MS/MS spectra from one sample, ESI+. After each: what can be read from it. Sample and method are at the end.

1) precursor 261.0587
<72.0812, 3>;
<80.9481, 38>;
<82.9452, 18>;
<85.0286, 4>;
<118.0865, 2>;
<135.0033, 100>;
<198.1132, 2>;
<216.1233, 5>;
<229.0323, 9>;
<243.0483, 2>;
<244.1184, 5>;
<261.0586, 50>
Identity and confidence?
Ion formula probably C8H14NaO8+. Some main peaks are unassigned, so the spectrum may be mixed. Retention time: 0.4 min.

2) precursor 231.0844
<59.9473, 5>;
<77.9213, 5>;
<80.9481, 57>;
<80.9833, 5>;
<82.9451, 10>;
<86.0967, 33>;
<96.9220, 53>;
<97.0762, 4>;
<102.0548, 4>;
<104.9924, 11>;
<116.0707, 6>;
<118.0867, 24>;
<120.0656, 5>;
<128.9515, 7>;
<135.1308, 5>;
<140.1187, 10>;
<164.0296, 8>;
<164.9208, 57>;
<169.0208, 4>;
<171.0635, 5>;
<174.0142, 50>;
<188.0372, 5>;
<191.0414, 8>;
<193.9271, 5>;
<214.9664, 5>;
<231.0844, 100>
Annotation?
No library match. Formula: undetermined. By mass alone: 120.0656 C4H10NO3+, 102.0548 C4H8NO2+, 97.0762 C5H9N2+. Retention time: 0.4 min.

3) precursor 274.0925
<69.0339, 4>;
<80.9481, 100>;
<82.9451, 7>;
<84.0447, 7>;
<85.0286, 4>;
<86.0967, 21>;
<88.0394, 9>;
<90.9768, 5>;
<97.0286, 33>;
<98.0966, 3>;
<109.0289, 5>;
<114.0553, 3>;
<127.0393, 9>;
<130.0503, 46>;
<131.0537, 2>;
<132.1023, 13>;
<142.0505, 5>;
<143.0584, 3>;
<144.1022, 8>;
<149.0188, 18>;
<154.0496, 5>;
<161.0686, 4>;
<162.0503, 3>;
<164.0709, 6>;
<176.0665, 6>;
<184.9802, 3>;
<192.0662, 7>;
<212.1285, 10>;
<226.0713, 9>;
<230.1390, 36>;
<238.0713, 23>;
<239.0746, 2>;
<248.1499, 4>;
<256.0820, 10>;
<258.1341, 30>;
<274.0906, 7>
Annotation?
The ion is C11H16NO7+. This scan alone may not settle the call. Some main peaks are unassigned, so the spectrum may be mixed. Retention time: 0.4 min.

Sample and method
Sample origin: Homo sapiens
Instrument: Q Exactive
Sample: material: serum
Study: U19 T1000 Serum Untargeted Metabolomics
MassIVE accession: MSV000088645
